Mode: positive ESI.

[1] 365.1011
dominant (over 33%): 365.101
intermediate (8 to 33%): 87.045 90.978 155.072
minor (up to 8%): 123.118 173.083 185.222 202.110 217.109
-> Best ion formula, uncertain: C19H18NaO6+. This scan alone may not settle the call. Observed at 195 s.
Peak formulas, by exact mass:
365.101: C19H18NaO6+ (precursor)
173.083: C8H13O4+ loss of C11H5NaO2
155.072: C8H11O3+
87.045: C4H7O2+

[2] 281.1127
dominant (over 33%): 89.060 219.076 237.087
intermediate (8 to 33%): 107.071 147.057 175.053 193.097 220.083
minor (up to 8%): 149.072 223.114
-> Best ion formula, uncertain: C13H17N2O5+. This scan alone may not settle the call. Observed at 195 s.
Peak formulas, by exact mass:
237.087: C11H13N2O4+ loss of C2H4O
219.076: C11H11N2O3+ loss of C2H6O2
193.097: C10H13N2O2+ loss of C3H4O3
175.053: C9H7N2O2+ loss of C4H10O3
149.072: C8H9N2O+ loss of C5H8O4
147.057: C8H7N2O+ loss of C5H10O4
107.071: C4H11O3+ loss of C9H6N2O2
89.060: C4H9O2+ loss of C9H8N2O3
Ranked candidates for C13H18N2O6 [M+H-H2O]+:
21% Cc1ccc(NC(=O)OCCO)cc1NC(=O)OCCO
79% none of these

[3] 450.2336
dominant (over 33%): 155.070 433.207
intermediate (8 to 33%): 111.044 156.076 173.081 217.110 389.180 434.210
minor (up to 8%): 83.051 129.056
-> Likely 1,4,7,14,17,20-hexaoxacyclohexacosane-8,13,21,26-tetrone, O=C1CCCCC(=O)OCCOCCOC(=O)CCCCC(=O)OCCOCCO1 (C20H32O10, [M+NH4]+). Class: Carboxylic acids and derivatives. Observed at 196 s.
Peak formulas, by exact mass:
433.207: C20H33O10+ loss of NH3
389.180: C18H29O9+ loss of C2H7NO
173.081: C8H13O4+
155.070: C8H11O3+
111.044: C6H7O2+
83.051: C5H7O+
Ranked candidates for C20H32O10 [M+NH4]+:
74% 1,4,7,14,17,20-hexaoxacyclohexacosane-8,13,21,26-tetrone, O=C1CCCCC(=O)OCCOCCOC(=O)CCCCC(=O)OCCOCCO1
26% none of these

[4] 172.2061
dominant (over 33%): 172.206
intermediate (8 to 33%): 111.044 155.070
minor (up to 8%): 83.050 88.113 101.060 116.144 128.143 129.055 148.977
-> Best ion formula, uncertain: C11H26N+. The call may need more than this one scan. Observed at 196 s.

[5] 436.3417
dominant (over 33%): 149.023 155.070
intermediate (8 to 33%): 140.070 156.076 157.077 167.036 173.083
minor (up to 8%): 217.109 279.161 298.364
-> Ion formula C26H46NO4+; adduct and structure open. This scan alone may not settle the call. Observed at 196 s.
Peak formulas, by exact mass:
279.161: C16H23O4+ loss of C10H23N
173.083: C8H13O4+
167.036: C8H7O4+
155.070: C8H11O3+
149.023: C8H5O3+

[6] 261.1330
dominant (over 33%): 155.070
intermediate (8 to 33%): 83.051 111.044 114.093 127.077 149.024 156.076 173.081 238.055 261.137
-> Likely magnesium adduct ion: MgC12H19N3O2+. Observed at 197 s.

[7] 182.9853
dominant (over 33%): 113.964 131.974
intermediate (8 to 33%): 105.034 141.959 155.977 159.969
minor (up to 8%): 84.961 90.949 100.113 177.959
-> Likely inorganic or metal-containing ion. Observed at 197 s.

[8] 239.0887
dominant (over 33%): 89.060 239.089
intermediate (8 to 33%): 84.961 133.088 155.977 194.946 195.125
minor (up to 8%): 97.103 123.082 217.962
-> [M+Na]+ of C10H16O5; best candidate, uncertain: Lactone G (AA-DEG), O=C1CCCCC(=O)OCCOCCO1. Another ion of the same compound would help confirm this. Observed at 198 s.
Peak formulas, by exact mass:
239.089: C10H16NaO5+ (precursor)
133.088: C6H13O3+ loss of C4H3NaO2
123.082: C8H11O+ loss of C2H5NaO4
97.103: C7H13+ loss of C3H3NaO5
89.060: C4H9O2+ loss of C6H7NaO3

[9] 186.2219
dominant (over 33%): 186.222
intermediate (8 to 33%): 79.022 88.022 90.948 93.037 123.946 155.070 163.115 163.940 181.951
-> Best ion formula, uncertain: C12H28N+. May be an in-source fragment. Some main peaks are unassigned, so the spectrum may be mixed. Observed at 199 s.

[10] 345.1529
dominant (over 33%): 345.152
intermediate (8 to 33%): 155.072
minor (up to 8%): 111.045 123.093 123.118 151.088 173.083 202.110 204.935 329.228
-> The ion at 173.083 would be the monomer if this is a proton-bound dimer. Small ions: 123.118 C9H15+, 123.093 C7H11N2+. Candidate ion formulas, none certain: C12H21N6O6+, score 0.09. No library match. Observed at 200 s.

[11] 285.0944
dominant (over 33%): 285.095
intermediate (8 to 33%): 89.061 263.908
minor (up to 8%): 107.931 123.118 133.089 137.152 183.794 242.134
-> Best ion formula, uncertain: C11H18NaO7+. Another ion of the same compound would help confirm this. Observed at 200 s.

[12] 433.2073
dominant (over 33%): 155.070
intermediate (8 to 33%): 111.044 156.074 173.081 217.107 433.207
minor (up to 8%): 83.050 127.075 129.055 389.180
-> [M+H]+ of C20H32O10; best candidate, uncertain: 1,4,7,14,17,20-hexaoxacyclohexacosane-8,13,21,26-tetrone, O=C1CCCCC(=O)OCCOCCOC(=O)CCCCC(=O)OCCOCCO1. Observed at 200 s.
Peak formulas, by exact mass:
433.207: C20H33O10+ (precursor)
389.180: C18H29O9+ loss of C2H4O
217.107: C10H17O5+
173.081: C8H13O4+
155.070: C8H11O3+
129.055: C6H9O3+
127.075: C7H11O2+
111.044: C6H7O2+
83.050: C5H7O+
Ranked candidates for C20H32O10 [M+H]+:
67% 1,4,7,14,17,20-hexaoxacyclohexacosane-8,13,21,26-tetrone, O=C1CCCCC(=O)OCCOCCOC(=O)CCCCC(=O)OCCOCCO1
33% none of these

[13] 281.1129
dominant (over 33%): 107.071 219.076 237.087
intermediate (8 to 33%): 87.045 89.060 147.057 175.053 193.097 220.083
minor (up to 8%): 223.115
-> Small ions: 107.071 C4H11O3+, 89.060 C4H9O2+, 87.045 C4H7O2+. Candidate ion formulas, none certain: C13H17N2O5+, score 0.18. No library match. Observed at 201 s.

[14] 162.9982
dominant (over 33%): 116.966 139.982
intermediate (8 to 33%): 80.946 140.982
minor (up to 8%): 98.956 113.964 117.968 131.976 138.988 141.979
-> Likely inorganic or metal-containing ion. Observed at 201 s.

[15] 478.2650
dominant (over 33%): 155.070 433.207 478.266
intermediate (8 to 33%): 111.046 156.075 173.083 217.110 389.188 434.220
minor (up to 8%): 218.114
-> Best ion formula, uncertain: C22H40NO10+. Another ion of the same compound would help confirm this. Observed at 203 s.
Peak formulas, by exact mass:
478.266: C22H40NO10+ (precursor)
433.207: C20H33O10+ loss of C2H7N
217.110: C10H17O5+
173.083: C8H13O4+
155.070: C8H11O3+
111.046: C6H7O2+

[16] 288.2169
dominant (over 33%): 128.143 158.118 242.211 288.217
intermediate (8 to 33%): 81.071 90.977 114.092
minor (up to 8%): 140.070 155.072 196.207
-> Ion formula C15H30NO4+; adduct and structure open. Class: Carboxylic acids and derivatives. This scan alone may not settle the call. Observed at 203 s.
Peak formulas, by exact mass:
288.217: C15H30NO4+ (precursor)
242.211: C14H28NO2+ loss of CH2O2
196.207: C13H26N+ loss of C2H4O4
158.118: C8H16NO2+ loss of C7H14O2
155.072: C8H11O3+ loss of C7H19NO
128.143: C8H18N+ loss of C7H12O4
114.092: C6H12NO+ loss of C9H18O3
81.071: C6H9+

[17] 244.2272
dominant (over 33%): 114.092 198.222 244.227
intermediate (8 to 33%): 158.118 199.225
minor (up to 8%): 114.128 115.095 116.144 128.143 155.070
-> Likely formula C14H29NO2 ([M+H]+, ion C14H30NO2+). Class: Carboxylic acids and derivatives. This scan alone may not settle the call. Observed at 204 s.
Peak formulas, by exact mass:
244.227: C14H30NO2+ (precursor)
198.222: C13H28N+ loss of CH2O2
158.118: C8H16NO2+ loss of C6H14
128.143: C8H18N+ loss of C6H12O2
114.092: C6H12NO+ loss of C8H18O

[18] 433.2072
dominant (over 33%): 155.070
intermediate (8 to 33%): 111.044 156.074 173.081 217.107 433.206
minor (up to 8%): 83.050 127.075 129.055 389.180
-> [M+H]+ of C20H32O10; best candidate, uncertain: 1,4,7,14,17,20-hexaoxacyclohexacosane-8,13,21,26-tetrone, O=C1CCCCC(=O)OCCOCCOC(=O)CCCCC(=O)OCCOCCO1. Class: Carboxylic acids and derivatives. Observed at 206 s.
Peak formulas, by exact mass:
433.206: C20H33O10+ (precursor)
389.180: C18H29O9+ loss of C2H4O
217.107: C10H17O5+
173.081: C8H13O4+
155.070: C8H11O3+
129.055: C6H9O3+
127.075: C7H11O2+
111.044: C6H7O2+
83.050: C5H7O+
Ranked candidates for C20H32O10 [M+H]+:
67% 1,4,7,14,17,20-hexaoxacyclohexacosane-8,13,21,26-tetrone, O=C1CCCCC(=O)OCCOCCOC(=O)CCCCC(=O)OCCOCCO1
33% none of these

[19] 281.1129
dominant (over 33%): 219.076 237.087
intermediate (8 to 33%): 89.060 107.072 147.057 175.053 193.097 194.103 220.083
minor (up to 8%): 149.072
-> Small ions: 89.060 C4H9O2+. Candidate ion formulas, none certain: C13H17N2O5+, score 0.33. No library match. Observed at 206 s.

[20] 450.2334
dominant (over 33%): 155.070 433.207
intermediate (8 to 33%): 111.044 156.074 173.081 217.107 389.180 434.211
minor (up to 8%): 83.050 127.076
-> Likely 1,4,7,14,17,20-hexaoxacyclohexacosane-8,13,21,26-tetrone, O=C1CCCCC(=O)OCCOCCOC(=O)CCCCC(=O)OCCOCCO1 (C20H32O10, [M+NH4]+). Observed at 207 s.
Peak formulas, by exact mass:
433.207: C20H33O10+ loss of NH3
389.180: C18H29O9+ loss of C2H7NO
217.107: C10H17O5+
173.081: C8H13O4+
155.070: C8H11O3+
111.044: C6H7O2+
83.050: C5H7O+
Ranked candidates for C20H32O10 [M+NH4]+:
74% 1,4,7,14,17,20-hexaoxacyclohexacosane-8,13,21,26-tetrone, O=C1CCCCC(=O)OCCOCCOC(=O)CCCCC(=O)OCCOCCO1
26% none of these

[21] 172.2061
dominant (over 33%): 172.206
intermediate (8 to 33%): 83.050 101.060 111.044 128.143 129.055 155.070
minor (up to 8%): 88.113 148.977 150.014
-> Best ion formula, uncertain: C11H26N+. The call may need more than this one scan. Observed at 207 s.

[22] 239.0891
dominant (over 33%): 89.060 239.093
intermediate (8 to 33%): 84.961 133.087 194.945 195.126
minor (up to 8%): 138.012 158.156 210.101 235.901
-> Small ions: 89.060 C4H9O2+. No confident formula. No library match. Observed at 208 s.

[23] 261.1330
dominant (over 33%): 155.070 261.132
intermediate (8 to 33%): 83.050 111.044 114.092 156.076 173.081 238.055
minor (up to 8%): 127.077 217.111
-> Likely magnesium adduct ion: MgC12H19N3O2+. Observed at 208 s.

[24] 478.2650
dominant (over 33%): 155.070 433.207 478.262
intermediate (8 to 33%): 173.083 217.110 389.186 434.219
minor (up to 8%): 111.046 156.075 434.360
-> Mass differences fit C2H7N to 433.207. Small ions: 111.046 C6H7O2+. Candidate ion formulas, none certain: C22H40NO10+, score 0.40. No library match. Observed at 208 s.

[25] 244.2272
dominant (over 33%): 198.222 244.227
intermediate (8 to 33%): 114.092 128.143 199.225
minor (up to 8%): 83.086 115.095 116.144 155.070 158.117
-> Likely formula C14H29NO2 ([M+H]+, ion C14H30NO2+). Class: Carboxylic acids and derivatives. This scan alone may not settle the call. Observed at 210 s.
Peak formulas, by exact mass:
244.227: C14H30NO2+ (precursor)
198.222: C13H28N+ loss of CH2O2
158.117: C8H16NO2+ loss of C6H14
128.143: C8H18N+ loss of C6H12O2
114.092: C6H12NO+ loss of C8H18O
83.086: C6H11+ loss of C8H19NO2

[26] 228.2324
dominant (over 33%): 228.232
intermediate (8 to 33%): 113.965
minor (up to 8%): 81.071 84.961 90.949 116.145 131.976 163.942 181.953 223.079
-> Best ion formula, uncertain: C14H30NO+. This scan alone may not settle the call. Observed at 211 s.

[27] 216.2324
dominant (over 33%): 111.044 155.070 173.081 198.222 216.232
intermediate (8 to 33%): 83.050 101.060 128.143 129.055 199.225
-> Mass differences fit H2O to 198.222. Small ions: 128.143 C8H18N+. No confident formula. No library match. Observed at 211 s.

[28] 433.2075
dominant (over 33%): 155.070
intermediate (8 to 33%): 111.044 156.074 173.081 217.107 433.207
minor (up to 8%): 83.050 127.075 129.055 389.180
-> [M+H]+ of C20H32O10; best candidate, uncertain: 1,4,7,14,17,20-hexaoxacyclohexacosane-8,13,21,26-tetrone, O=C1CCCCC(=O)OCCOCCOC(=O)CCCCC(=O)OCCOCCO1. Class: Carboxylic acids and derivatives. Observed at 211 s.
Peak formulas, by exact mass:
433.207: C20H33O10+ (precursor)
389.180: C18H29O9+ loss of C2H4O
217.107: C10H17O5+
173.081: C8H13O4+
155.070: C8H11O3+
129.055: C6H9O3+
127.075: C7H11O2+
111.044: C6H7O2+
83.050: C5H7O+
Ranked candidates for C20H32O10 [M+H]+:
67% 1,4,7,14,17,20-hexaoxacyclohexacosane-8,13,21,26-tetrone, O=C1CCCCC(=O)OCCOCCOC(=O)CCCCC(=O)OCCOCCO1
33% none of these

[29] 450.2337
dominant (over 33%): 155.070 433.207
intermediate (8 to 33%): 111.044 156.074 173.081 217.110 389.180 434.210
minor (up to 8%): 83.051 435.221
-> Likely 1,4,7,14,17,20-hexaoxacyclohexacosane-8,13,21,26-tetrone, O=C1CCCCC(=O)OCCOCCOC(=O)CCCCC(=O)OCCOCCO1 (C20H32O10, [M+NH4]+). Class: Carboxylic acids and derivatives. Observed at 212 s.
Peak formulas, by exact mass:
433.207: C20H33O10+ loss of NH3
389.180: C18H29O9+ loss of C2H7NO
173.081: C8H13O4+
155.070: C8H11O3+
111.044: C6H7O2+
83.051: C5H7O+
Ranked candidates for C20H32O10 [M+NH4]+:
74% 1,4,7,14,17,20-hexaoxacyclohexacosane-8,13,21,26-tetrone, O=C1CCCCC(=O)OCCOCCOC(=O)CCCCC(=O)OCCOCCO1
26% none of these

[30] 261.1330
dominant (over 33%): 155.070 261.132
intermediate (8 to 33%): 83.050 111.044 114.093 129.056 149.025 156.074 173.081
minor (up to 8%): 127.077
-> Likely magnesium adduct ion: MgC12H19N3O2+. Observed at 213 s.

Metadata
Organism or sample type: Homo sapiens
MS platform: Q Exactive
Study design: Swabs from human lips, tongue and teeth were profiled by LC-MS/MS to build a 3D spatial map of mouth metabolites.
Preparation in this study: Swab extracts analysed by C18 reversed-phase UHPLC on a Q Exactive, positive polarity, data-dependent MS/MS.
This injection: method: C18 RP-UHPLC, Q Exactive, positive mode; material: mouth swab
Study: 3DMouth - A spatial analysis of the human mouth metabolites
